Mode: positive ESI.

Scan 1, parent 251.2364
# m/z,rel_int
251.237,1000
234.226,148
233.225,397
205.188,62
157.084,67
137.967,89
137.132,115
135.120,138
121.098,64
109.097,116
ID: C17H31O+; most likely C17H30O as [M+H]+. No structure assigned. Eluted at 7.5 min.

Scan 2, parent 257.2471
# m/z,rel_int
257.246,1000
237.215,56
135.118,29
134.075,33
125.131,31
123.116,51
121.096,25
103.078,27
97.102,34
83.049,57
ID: C16H33O2+; most likely C16H32O2 as [M+H]+. No structure assigned. Eluted at 7.6 min.

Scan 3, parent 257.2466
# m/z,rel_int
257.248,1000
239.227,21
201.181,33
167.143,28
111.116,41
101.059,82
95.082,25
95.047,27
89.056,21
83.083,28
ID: The ion is C16H33O2+. Eluted at 7.6 min.

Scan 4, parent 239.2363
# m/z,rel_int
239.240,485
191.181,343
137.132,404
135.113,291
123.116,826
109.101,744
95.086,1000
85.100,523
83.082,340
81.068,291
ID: C16H31O+; most likely C16H30O as [M+H]+. No structure assigned. Estimated probability 0.87. Eluted at 7.6 min.
Fragment ions: 85.100 = C6H13+ loss of C10H18O; 95.086 = C7H11+ loss of C9H20O; 109.101 = C8H13+ loss of C8H18O; 123.116 = C9H15+ loss of C7H16O; 137.132 = C10H17+ loss of C6H14O; 191.181 = C14H23+ loss of C2H8O

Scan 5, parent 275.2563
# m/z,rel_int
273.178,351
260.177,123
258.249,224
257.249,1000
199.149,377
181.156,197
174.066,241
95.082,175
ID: Best ion formula, uncertain: C16H35O3+. A better scan would help confirm this. Eluted at 7.6 min.

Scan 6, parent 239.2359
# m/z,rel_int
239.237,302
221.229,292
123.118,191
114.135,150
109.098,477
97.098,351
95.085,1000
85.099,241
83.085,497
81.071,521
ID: C16H31O+; most likely C16H32O2 as [M+H-H2O]+. No structure assigned. A better scan would help confirm this. Estimated probability 0.85. Eluted at 7.7 min.
Fragment ions: 81.071 = C6H9+ loss of C10H22O; 83.085 = C6H11+ loss of C10H20O; 95.085 = C7H11+ loss of C9H20O; 123.118 = C9H15+ loss of C7H16O; 239.237 = C16H31O+ (precursor)
Chance of each structure for C16H32O2 [M+H-H2O]+: Palmitic acid, CCCCCCCCCCCCCCCC(=O)O, p=0.42; 2,3-dimethyltetradecanoic acid, CCCCCCCCCCCC(C)C(C)C(=O)O, p=0.03; other, p=0.55

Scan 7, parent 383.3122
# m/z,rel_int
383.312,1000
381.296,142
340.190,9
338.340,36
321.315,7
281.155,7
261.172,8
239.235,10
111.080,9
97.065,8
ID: Best ion formula, uncertain: C23H43O4+. A better scan would help confirm this. Eluted at 7.8 min.

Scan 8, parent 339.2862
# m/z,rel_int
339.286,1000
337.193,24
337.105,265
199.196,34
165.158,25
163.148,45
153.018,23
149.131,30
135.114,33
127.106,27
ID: Best ion formula, uncertain: C21H39O3+. A better scan would help confirm this. Eluted at 7.8 min.

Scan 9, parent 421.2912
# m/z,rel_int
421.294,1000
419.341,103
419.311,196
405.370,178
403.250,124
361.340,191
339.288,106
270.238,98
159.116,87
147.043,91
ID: Best ion formula, uncertain: C23H42NaO5+. Another ion of the same compound would help confirm this. Eluted at 7.8 min.

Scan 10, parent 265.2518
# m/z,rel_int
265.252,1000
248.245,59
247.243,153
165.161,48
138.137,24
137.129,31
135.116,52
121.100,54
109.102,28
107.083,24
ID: The ion is C18H33O+. May be an in-source fragment. Eluted at 7.8 min.

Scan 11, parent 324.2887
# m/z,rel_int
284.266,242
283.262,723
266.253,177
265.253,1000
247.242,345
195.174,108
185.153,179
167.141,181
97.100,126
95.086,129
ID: Best ion formula, uncertain: C20H38NO2+. Estimated probability 0.64. Eluted at 7.8 min.
Fragment ions: 95.086 = C7H11+; 97.100 = C7H13+; 185.153 = C11H21O2+ loss of C9H17N; 195.174 = C13H23O+ loss of C7H15NO; 247.242 = C18H31+ loss of C2H7NO2; 265.253 = C18H33O+ loss of C2H5NO; 283.262 = C18H35O2+ loss of C2H3N

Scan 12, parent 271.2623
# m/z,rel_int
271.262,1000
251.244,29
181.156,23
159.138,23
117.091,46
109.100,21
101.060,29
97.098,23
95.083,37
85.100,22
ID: The ion is C17H35O2+. Eluted at 7.8 min.

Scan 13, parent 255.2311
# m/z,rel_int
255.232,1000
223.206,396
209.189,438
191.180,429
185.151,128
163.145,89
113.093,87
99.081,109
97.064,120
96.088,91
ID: The ion is C16H31O2+. A better scan would help confirm this. Estimated probability 0.98. Eluted at 7.8 min.
Fragment ions: 97.064 = C6H9O+ loss of C10H22O; 99.081 = C6H11O+ loss of C10H20O; 191.180 = C14H23+ loss of C2H8O2; 209.189 = C14H25O+ loss of C2H6O; 223.206 = C15H27O+ loss of CH4O; 255.232 = C16H31O2+ (precursor)

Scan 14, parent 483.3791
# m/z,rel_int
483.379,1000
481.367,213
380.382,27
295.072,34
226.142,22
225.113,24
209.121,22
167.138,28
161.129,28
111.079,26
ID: Best ion formula, uncertain: C30H52NaO3+. A better scan would help confirm this. Eluted at 7.8 min.

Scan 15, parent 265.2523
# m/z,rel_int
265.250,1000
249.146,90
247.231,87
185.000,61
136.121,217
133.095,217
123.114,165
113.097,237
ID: Best ion formula, uncertain: C18H33O+. Eluted at 7.8 min.

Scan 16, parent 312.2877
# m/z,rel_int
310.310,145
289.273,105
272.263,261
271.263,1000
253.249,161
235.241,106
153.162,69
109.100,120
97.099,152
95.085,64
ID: Best ion formula, uncertain: C19H38NO2+. Estimated probability 0.58. Eluted at 7.8 min.
Fragment ions: 95.085 = C7H11+; 109.100 = C8H13+; 153.162 = C11H21+ loss of C8H17NO2; 235.241 = C17H31+ loss of C2H7NO2; 271.263 = C17H35O2+ loss of C2H3N

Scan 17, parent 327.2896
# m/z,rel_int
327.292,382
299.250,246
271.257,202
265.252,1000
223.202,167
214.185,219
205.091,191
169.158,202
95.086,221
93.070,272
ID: C20H39O3+; most likely C20H38O3 as [M+H]+. No structure assigned. Eluted at 7.9 min.

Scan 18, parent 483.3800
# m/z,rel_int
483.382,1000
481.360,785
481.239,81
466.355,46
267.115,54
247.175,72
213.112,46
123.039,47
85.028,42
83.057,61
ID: Best ion formula, uncertain: C30H52NaO3+. A better scan would help confirm this. Eluted at 7.9 min.

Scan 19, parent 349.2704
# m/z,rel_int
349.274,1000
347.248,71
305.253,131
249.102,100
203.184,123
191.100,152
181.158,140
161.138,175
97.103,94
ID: Best ion formula, uncertain: C22H37O3+. A better scan would help confirm this. Eluted at 7.9 min.

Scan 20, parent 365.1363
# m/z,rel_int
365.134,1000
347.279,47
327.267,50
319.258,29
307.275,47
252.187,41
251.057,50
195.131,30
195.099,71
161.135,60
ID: Best ion formula, uncertain: C20H22NaO5+. A better scan would help confirm this. Eluted at 7.9 min.

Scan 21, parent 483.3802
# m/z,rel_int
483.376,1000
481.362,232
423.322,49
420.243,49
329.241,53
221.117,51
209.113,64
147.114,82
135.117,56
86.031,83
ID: Best ion formula, uncertain: C30H52NaO3+. A better scan would help confirm this. Eluted at 7.9 min.

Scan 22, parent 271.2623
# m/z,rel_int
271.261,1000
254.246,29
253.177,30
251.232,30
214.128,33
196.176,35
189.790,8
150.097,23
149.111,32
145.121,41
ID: C17H35O2+; most likely C17H34O2 as [M+H]+. No structure assigned. Eluted at 7.9 min.

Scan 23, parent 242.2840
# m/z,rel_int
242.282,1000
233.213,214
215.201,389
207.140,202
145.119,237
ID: The ion is C16H36N+. Eluted at 7.9 min.

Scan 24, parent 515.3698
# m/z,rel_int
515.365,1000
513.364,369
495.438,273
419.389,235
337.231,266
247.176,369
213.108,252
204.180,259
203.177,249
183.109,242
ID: No formula scored well. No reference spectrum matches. Eluted at 7.9 min.

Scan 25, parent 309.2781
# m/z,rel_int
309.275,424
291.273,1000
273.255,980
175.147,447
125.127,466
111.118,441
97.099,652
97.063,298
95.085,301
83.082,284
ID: The ion is C20H37O2+. Some main peaks are unassigned, so the spectrum may be mixed. Eluted at 7.9 min.

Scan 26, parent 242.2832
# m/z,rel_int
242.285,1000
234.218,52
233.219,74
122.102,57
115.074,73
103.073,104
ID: The ion is C16H36N+. Eluted at 8.0 min.

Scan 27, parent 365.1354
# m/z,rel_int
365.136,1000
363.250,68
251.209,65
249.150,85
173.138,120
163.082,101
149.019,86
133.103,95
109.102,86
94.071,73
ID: Best ion formula, uncertain: C20H22NaO5+. A better scan would help confirm this. Eluted at 8.0 min.

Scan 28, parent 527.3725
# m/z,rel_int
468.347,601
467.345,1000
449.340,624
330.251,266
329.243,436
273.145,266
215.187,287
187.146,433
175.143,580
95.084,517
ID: Best ion formula, uncertain: C33H51O5+. A better scan would help confirm this. Some main peaks are unassigned, so the spectrum may be mixed. Eluted at 8.0 min.

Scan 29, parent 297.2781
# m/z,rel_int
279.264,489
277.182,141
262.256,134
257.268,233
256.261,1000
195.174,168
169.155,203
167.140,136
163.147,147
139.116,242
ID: Best ion formula, uncertain: C19H37O2+. Some main peaks are unassigned, so the spectrum may be mixed. Eluted at 8.0 min.

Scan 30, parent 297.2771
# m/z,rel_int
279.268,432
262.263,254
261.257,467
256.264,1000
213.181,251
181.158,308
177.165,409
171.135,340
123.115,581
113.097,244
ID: C19H37O2+; most likely C19H36O2 as [M+H]+. No structure assigned. Some main peaks are unassigned, so the spectrum may be mixed. Eluted at 8.0 min.

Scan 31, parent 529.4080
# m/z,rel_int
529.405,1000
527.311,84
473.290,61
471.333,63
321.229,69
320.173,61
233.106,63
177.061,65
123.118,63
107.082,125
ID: Best ion formula, uncertain: C28H58NaO7+. Another ion of the same compound would help confirm this. Eluted at 8.0 min.

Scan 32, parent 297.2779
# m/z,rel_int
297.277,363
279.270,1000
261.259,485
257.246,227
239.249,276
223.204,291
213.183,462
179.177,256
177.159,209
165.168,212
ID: The ion is C19H37O2+. Eluted at 8.0 min.

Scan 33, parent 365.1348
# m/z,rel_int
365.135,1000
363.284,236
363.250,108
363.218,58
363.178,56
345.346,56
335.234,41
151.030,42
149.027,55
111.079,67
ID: Best ion formula, uncertain: C20H22NaO5+. A better scan would help confirm this. Eluted at 8.0 min.

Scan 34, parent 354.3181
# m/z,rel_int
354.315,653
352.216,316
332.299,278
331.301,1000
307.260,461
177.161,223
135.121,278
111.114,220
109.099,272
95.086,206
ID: Low-mass fragments fit 95.086 C7H11+. No formula scored well. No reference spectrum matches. Eluted at 8.0 min.

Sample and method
Organism: Homo sapiens
MS platform: maXis
Preparation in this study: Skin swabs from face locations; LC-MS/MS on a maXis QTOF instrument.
Treatment: Colgate facial cleanser
Time: day 1, 0 hours after first use
Material: facial skin swab
Project: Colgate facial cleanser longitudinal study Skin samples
